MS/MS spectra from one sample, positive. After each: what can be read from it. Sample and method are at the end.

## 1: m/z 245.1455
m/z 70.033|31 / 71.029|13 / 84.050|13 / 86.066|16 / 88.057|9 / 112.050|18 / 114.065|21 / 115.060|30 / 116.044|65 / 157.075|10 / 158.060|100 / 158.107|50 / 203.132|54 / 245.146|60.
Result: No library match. No confident formula. RT = 0.4 min

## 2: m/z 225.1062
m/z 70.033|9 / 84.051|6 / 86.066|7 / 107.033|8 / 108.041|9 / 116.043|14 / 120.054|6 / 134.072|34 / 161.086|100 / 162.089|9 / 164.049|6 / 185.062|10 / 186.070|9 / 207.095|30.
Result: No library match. No confident formula. Mass differences fit H2O to 207.095. Small ions: 107.033 C3H7O4+. RT = 1.2 min

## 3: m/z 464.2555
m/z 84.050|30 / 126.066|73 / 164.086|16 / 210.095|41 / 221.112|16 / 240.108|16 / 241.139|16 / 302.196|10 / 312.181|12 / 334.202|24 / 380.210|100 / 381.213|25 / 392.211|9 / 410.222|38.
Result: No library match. No confident formula. Mass differences fit 3 H2O to 410.222. Small ions: 126.066 C5H8N3O+. RT = 1.2 min

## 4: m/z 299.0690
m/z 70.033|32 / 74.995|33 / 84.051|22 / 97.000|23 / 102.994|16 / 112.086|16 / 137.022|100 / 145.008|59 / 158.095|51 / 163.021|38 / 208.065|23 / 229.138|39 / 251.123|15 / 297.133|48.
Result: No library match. No confident formula. RT = 1.5 min

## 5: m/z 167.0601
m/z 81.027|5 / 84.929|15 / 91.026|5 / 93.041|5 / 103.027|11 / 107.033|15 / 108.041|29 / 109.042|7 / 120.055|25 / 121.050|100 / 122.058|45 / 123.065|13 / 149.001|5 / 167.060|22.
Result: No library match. No confident formula. RT = 1.6 min

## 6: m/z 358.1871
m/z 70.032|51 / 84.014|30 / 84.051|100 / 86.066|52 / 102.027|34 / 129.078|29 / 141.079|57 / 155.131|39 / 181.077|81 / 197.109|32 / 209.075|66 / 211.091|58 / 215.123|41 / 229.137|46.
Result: Ion formula probably C18H24N5O3+. RT = 1.7 min

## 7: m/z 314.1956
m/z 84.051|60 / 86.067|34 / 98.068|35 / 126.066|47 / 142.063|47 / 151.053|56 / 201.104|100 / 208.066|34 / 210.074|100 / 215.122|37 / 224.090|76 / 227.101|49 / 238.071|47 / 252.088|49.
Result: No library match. No confident formula. Small ions: 126.066 C5H8N3O+. RT = 1.7 min

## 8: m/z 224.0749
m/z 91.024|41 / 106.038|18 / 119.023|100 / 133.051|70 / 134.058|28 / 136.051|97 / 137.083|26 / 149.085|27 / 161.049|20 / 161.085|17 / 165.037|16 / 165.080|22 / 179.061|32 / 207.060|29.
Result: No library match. No confident formula. RT = 1.8 min

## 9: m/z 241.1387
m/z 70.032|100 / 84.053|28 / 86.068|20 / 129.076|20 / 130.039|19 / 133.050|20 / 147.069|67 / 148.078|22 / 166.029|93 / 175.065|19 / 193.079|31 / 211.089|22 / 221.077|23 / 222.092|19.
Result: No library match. No confident formula. RT = 1.8 min

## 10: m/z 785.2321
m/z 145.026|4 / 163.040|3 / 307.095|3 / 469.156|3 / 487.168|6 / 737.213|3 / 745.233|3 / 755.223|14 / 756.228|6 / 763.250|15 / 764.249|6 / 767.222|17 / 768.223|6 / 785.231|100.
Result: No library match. No confident formula. Mass differences fit H2O to 767.222, CH2O to 755.223. RT = 2.1 min

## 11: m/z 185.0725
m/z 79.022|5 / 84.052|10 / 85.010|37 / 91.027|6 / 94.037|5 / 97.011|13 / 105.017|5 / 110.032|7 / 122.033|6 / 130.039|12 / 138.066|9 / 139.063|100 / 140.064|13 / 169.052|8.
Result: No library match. No confident formula. RT = 2.1 min

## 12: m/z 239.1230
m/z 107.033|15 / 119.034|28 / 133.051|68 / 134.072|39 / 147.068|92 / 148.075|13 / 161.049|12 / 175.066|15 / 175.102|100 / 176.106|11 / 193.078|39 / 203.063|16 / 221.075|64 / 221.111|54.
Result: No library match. No confident formula. Mass differences fit H2O to 221.111. Small ions: 107.033 C3H7O4+. RT = 2.4 min

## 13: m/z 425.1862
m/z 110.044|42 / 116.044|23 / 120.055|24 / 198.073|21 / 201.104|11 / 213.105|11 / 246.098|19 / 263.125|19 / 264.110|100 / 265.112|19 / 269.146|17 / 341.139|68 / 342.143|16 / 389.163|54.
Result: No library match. No confident formula. Mass differences fit 2 H2O to 389.163. Small ions: 120.055 C6H6N3+. RT = 2.5 min

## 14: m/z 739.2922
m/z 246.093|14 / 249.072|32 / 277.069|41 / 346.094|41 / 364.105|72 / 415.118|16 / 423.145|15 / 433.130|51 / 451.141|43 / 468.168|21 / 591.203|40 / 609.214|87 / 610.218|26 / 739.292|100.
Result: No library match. No confident formula. RT = 2.6 min

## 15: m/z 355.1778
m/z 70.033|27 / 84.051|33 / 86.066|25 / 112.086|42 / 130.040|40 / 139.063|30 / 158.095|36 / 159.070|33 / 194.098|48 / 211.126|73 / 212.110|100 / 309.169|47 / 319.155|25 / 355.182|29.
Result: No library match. No confident formula. Mass differences fit 2 H2O to 319.155. RT = 2.7 min

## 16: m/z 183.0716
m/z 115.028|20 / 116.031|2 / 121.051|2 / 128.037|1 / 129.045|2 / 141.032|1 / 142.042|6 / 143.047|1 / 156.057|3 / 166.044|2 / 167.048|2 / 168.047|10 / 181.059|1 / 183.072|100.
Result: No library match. No confident formula. Mass differences fit NH3 to 166.044. RT = 2.7 min

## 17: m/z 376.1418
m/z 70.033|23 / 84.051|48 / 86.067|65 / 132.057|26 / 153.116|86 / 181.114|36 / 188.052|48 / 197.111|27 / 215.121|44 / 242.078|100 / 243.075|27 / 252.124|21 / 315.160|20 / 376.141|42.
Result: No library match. No confident formula. RT = 2.8 min

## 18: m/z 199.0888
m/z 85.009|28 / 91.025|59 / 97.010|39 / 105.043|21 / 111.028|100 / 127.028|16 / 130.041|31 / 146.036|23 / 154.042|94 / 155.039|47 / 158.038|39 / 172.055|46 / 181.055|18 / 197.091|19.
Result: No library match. No confident formula. RT = 2.8 min

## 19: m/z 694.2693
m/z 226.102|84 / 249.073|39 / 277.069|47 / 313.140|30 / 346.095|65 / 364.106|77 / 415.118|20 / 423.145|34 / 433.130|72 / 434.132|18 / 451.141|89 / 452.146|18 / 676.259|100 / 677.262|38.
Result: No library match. No confident formula. Mass differences fit H2O to 676.259. RT = 2.8 min

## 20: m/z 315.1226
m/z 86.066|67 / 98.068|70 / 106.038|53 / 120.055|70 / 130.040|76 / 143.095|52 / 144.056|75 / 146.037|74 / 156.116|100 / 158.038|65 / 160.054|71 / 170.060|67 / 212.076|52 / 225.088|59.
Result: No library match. No confident formula. Small ions: 120.055 C6H6N3+. RT = 2.9 min

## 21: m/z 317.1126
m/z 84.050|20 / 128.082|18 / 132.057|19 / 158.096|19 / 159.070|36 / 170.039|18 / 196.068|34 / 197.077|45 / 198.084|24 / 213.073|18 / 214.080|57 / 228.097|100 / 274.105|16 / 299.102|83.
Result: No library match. Formula candidates: C17H18FN2OS+ (score 0.80, explains 71%). If right, neutral C17H17FN2OS, [M+H]+. Under C17H18FN2OS+: peaks explained: 299.102 C17H16FN2S+, 274.105 C16H17FNS+, 213.073 C14H13S+, 197.077 C14H10F+, 158.096 C11H12N+. Mass differences fit H2O to 299.102. RT = 2.9 min

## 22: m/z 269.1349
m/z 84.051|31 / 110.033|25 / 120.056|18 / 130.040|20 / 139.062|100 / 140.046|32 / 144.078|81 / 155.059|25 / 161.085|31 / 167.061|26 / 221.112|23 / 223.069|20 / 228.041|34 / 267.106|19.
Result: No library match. No confident formula. Small ions: 120.056 C6H6N3+. RT = 2.9 min

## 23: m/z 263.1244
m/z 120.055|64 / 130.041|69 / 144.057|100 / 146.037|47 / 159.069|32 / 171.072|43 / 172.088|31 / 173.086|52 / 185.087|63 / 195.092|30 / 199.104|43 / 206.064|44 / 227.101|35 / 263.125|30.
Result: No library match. No confident formula. Small ions: 120.055 C6H6N3+. RT = 3.0 min

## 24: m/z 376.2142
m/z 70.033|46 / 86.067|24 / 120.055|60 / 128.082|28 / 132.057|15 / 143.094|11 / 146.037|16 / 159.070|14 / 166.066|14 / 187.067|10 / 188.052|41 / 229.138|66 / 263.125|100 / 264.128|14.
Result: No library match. No confident formula. Small ions: 128.082 C5H10N3O+, 120.055 C6H6N3+. RT = 3.0 min

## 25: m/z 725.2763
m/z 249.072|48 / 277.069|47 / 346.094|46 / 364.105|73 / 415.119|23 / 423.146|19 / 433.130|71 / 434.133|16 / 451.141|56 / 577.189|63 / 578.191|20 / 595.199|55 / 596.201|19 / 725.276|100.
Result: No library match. Formula candidates: C25H49N4O18S+ (score 0.89, explains 100%). Under C25H49N4O18S+: main product ions: 451.141 C13H27N2O15+, 433.130 C13H25N2O14+, 423.146 C12H27N2O14+, 415.119 C13H23N2O13+, 364.105 C14H22NO8S+, 346.094 C14H20NO7S+. RT = 3.1 min

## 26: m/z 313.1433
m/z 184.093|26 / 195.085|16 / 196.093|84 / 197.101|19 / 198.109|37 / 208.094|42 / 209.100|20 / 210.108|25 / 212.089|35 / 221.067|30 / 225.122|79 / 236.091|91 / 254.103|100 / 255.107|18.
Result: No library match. No confident formula. RT = 3.1 min

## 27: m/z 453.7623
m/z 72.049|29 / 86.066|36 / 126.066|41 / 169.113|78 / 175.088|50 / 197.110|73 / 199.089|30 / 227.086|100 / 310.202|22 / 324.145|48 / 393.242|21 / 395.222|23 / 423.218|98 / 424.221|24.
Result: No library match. No confident formula. Small ions: 126.066 C5H8N3O+. RT = 3.2 min

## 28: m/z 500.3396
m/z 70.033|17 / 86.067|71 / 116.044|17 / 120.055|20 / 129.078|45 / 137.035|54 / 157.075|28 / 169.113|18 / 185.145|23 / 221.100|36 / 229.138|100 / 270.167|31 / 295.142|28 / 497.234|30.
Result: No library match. No confident formula. RT = 3.2 min

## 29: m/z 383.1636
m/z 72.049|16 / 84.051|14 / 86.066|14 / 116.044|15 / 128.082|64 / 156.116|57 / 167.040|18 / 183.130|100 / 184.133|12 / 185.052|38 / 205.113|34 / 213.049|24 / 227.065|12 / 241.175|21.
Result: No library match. No confident formula. RT = 3.2 min

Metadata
Organism or sample type: Amycolatopsis sp. AA4
Mass spectrometer: impact HD
Study design: Amycolatopsis sp. AA4 was grown on ISP2 agar and extracted to profile its metabolites by LC-MS/MS. Culture extracts are run alongside uninoculated medium controls, analysis blanks and pooled QC samples.
Preparation in this study: Culture on ISP2 agar 4 days, extracted with 50% MeOH/water, freeze-dried and resuspended; UltiMate 3000 UPLC, Kinetex 1.7 um C18 column, Bruker Maxis Impact Q-TOF, ESI positive.
Sample: medium: ISP2 agar; strain: AA4; genome: CP024894; extract: 50% methanol in water; time: 4 days; method: C18 reversed phase, positive ESI, Q-TOF (impact HD)
Title: Amycolatopsis sp AA4 - small dataset
Repository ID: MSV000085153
